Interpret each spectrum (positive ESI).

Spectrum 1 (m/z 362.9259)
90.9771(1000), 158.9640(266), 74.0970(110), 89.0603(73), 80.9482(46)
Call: Probably not a sample metabolite as such: salt cluster ion, C5H5O10Na6+. (p = 0.94). Retention 5.5 min.

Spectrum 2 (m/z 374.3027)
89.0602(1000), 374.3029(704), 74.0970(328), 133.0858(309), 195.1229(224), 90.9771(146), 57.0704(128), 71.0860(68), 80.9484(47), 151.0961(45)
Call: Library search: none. No confident formula. Fragments with one fitting formula: 133.0858 C6H13O3+, 89.0602 C4H9O2+, 74.0970 C4H12N+, 71.0860 C5H11+, 57.0704 C4H9+. Retention 5.5 min.

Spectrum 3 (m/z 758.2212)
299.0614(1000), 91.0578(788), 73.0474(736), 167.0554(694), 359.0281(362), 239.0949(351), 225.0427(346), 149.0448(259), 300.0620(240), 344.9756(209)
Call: Reads as siloxane background ion. (p = 0.95). Retention 5.5 min.

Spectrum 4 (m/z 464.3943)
89.0602(1000), 74.0970(743) C4H12N+, 133.0859(339), 135.0029(105), 57.0705(104) C4H9+, 87.0444(74) C4H7O2+, 177.1115(60), 71.0861(40) C5H11+, 75.1003(40)
Call: Ion formula probably C25H54NO6+. Another ion of the same compound would help confirm this. (p = 0.88). Retention 5.4 min.

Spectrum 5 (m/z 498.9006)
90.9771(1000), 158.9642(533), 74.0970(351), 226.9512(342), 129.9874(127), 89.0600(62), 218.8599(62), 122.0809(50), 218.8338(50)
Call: Probably not a sample metabolite as such: salt cluster ion, C7H3O10F6Na6+. (p = 0.96). Retention 5.5 min.

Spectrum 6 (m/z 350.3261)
81.0704(1000) C6H9+, 95.0859(979) C7H11+, 89.0602(811), 67.0549(698) C5H7+, 90.9771(632), 109.1015(580) C8H13+, 80.9484(577), 151.0966(509) C6H15O4+, 335.2936(435), 83.0861(423) C6H11+
Call: Ion formula probably C19H44NO4+. This spectrum alone may not be enough to confirm it. (p = 0.71). Retention 5.5 min.

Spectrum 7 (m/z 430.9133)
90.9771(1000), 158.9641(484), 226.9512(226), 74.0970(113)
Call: Probably not a sample metabolite as such: salt cluster ion, C6H6O12Na7+. (p = 0.84). Retention 5.4 min.

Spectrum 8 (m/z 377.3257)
89.0602(1000), 133.0860(307), 195.1227(186) C8H19O5+, 107.0705(66) C4H11O3+, 74.0970(44), 151.0966(44) C6H15O4+
Call: [M+H]+ of C21H44O5; a weak lead is 2-[2-[2-(2-tridecoxyethoxy)ethoxy]ethoxy]ethanol, CCCCCCCCCCCCCOCCOCCOCCOCCO or something close to it. Likely class: Organooxygen compounds. (p = 0.57). Retention 5.5 min.
Candidates for C21H44O5 [M+H]+, with the chance of each: 2-[2-[2-(2-tridecoxyethoxy)ethoxy]ethoxy]ethanol, CCCCCCCCCCCCCOCCOCCOCCOCCO, p=0.57; not listed, p=0.43

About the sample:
Acquired on: Q Exactive HF
Study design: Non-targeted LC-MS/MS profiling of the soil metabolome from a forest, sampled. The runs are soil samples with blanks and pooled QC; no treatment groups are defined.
Run type: blank
Dataset: Tuebingen Forest Soil Meta-Metabolome
